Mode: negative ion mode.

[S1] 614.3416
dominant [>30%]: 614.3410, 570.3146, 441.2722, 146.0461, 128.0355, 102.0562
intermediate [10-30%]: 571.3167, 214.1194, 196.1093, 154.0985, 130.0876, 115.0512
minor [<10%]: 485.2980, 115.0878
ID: By mass alone: 154.0985 C7H12N3O-, 146.0461 C5H8NO4-, 130.0876 C6H12NO2-, 128.0355 C5H6NO3-, 115.0878 C5H11N2O-, 115.0512 C4H7N2O2-, 102.0562 C4H8NO2-. No formula scored well. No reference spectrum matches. CE 27.5.

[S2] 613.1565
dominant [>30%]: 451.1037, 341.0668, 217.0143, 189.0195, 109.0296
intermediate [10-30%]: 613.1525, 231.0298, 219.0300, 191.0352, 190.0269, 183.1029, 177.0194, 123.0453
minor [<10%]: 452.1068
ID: Ion C30H29O14-, likely [M-H]- of C30H30O14; structure open. Likely class: Flavonoids. CE 27.5.
Peak assignments: 613.1525: precursor; 451.1037: C24H19O9-; 341.0668: C18H13O7-; 231.0298: C12H7O5-; 219.0300: C11H7O5-; 191.0352: C10H7O4-; 190.0269: C10H6O4-•; 183.1029: C10H15O3-; 177.0194: C9H5O4-; 123.0453: C7H7O2-; 109.0296: C6H5O2-
Structure candidates for C30H30O14 [M-H]-, most likely first: Cinchonain Id 7-glucoside, O=C1CC(c2ccc(O)c(O)c2)c2c(OC3OC(CO)C(O)C(O)C3O)cc3c(c2O1)CC(O)C(c1ccc(O)c(O)c1)O3: 20%; O=C1CC(c2ccc(OC3OC(CO)C(O)C(O)C3O)c(O)c2)c2c(O)cc3c(c2O1)CC(O)C(c1ccc(O)c(O)c1)O3: 4%; not listed: 76%

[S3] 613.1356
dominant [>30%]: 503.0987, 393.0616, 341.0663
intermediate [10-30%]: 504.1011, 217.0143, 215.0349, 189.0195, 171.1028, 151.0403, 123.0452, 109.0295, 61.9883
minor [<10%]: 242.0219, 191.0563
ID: Tentative composition C33H25O12-. CE 27.5.
Peak assignments: 503.0987: C27H19O10-; 393.0616: C21H13O8-; 341.0663: C18H13O7-; 215.0349: C12H7O4-; 191.0563: C7H11O6-; 151.0403: C8H7O3-; 123.0452: C7H7O2-; 109.0295: C6H5O2-

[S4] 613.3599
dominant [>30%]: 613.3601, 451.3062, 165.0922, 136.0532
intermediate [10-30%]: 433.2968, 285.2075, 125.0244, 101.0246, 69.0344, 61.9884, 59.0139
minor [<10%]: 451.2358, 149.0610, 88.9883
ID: Tentative composition C32H53O11-. CE 27.5.
Peak assignments: 613.3601: precursor; 451.3062: C26H43O6-; 451.2358: C24H35O8-; 433.2968: C26H41O5-; 285.2075: C16H29O4-; 165.0922: C10H13O2-; 149.0610: C9H9O2-; 136.0532: C8H8O2-•; 125.0244: C6H5O3-; 101.0246: C4H5O3-; 88.9883: C2HO4-; 69.0344: C4H5O-; 59.0139: C2H3O2-

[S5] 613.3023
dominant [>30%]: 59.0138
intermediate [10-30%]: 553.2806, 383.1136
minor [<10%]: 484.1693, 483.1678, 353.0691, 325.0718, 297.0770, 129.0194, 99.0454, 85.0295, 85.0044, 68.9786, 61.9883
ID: Tentative composition C34H45O10-. CE 27.5.
Peak assignments: 553.2806: C32H41O8-; 483.1678: C26H27O9-; 383.1136: C21H19O7-; 129.0194: C5H5O4-; 59.0138: C2H3O2-

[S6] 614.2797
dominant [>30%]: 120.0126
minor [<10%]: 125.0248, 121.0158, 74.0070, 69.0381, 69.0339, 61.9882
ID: Ranked ion formulas (unconfirmed): C33H44NO8S- 0.31. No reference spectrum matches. CE 27.5.

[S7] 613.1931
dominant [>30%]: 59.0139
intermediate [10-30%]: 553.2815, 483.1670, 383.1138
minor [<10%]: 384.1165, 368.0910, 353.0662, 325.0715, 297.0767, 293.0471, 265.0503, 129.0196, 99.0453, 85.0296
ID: Tentative composition C31H33O13-. CE 27.5.
Peak assignments: 483.1670: C26H27O9-; 383.1138: C21H19O7-; 353.0662: C19H13O7-; 129.0196: C5H5O4-; 99.0453: C5H7O2-; 85.0296: C4H5O2-; 59.0139: C2H3O2-

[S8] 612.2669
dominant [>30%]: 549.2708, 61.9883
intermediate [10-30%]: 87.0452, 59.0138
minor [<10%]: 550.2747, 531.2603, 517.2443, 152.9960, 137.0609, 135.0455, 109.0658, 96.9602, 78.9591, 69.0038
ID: By mass alone: 87.0452 C4H7O2-, 59.0138 C2H3O2-. No formula scored well. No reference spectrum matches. CE 27.5.

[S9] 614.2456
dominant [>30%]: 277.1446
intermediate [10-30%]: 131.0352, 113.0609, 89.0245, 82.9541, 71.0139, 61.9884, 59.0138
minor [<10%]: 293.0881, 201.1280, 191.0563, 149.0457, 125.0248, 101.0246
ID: By mass alone: 149.0457 C5H9O5-, 131.0352 C5H7O4-, 125.0248 C6H5O3-, 113.0609 C6H9O2-, 101.0246 C4H5O3-, 89.0245 C3H5O3-, 71.0139 C3H3O2-, 59.0138 C2H3O2-. No formula scored well. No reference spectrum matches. CE 27.5.

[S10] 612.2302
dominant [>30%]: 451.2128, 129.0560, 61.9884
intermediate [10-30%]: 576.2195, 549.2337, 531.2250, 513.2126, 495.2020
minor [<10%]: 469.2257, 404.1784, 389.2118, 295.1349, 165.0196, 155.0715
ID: By mass alone: 155.0715 C8H11O3-, 129.0560 C6H9O3-. No formula scored well. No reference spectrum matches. CE 27.5.

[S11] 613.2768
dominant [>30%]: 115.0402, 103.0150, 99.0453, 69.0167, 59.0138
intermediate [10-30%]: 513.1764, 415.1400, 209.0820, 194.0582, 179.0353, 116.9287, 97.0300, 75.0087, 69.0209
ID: By mass alone: 115.0402 C5H7O3-, 99.0453 C5H7O2-, 97.0300 C5H5O2-, 75.0087 C2H3O3-, 59.0138 C2H3O2-. Ranked ion formulas (unconfirmed): C32H41N2O10- 0.34. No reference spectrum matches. CE 27.5.

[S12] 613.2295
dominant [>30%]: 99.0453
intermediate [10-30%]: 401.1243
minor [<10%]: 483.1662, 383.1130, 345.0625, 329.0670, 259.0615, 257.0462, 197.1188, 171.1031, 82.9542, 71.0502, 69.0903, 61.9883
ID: Tentative composition C32H37O12-. CE 27.5.
Peak assignments: 401.1243: C21H21O8-; 257.0462: C14H9O5-; 197.1188: C11H17O3-; 99.0453: C5H7O2-

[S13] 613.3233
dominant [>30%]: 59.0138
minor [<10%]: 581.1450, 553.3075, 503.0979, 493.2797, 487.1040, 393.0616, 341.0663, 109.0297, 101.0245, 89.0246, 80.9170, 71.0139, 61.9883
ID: Ion C31H49O12-, likely [M+HCOO]- of C30H48O10; structure open. CE 27.5.
Peak assignments: 71.0139: C3H3O2-; 59.0138: C2H3O2-
Structure candidates for C30H48O10 [M+HCOO]-, most likely first: 15,16-Di-O-acetyldarutoside, CC(=O)OCC(OC(C)=O)C1(C)C=C2CCC3C(C)(C)C(OC4OC(CO)C(O)C(O)C4O)CCC3(C)C2CC1: 20%; not listed: 80%

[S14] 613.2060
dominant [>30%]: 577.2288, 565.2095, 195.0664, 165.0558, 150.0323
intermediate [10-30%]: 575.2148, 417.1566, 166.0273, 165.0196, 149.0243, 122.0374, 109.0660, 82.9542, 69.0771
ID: Tentative composition C29H38ClO12-. CE 27.5.
Peak assignments: 577.2288: C29H37O12-; 417.1566: C22H25O8-; 195.0664: C10H11O4-; 166.0273: C8H6O4-•; 165.0558: C9H9O3-; 165.0196: C8H5O4-; 150.0323: C8H6O3-•; 149.0243: C8H5O3-; 122.0374: C7H6O2-•; 109.0660: C7H9O-; 82.9542: ClO3-

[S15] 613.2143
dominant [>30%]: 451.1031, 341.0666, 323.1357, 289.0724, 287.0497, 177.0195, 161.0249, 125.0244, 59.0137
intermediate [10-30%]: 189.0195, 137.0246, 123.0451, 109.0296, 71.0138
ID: Tentative composition C28H37O15-. CE 27.5.
Peak assignments: 323.1357: C13H23O9-; 289.0724: C15H13O6-; 177.0195: C9H5O4-; 161.0249: C9H5O3-; 137.0246: C7H5O3-; 125.0244: C6H5O3-; 123.0451: C7H7O2-; 109.0296: C6H5O2-; 71.0138: C3H3O2-; 59.0137: C2H3O2-

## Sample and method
Species named by the depositors: Schisandra chinensis
Mass spectrometer: Q Exactive
Study: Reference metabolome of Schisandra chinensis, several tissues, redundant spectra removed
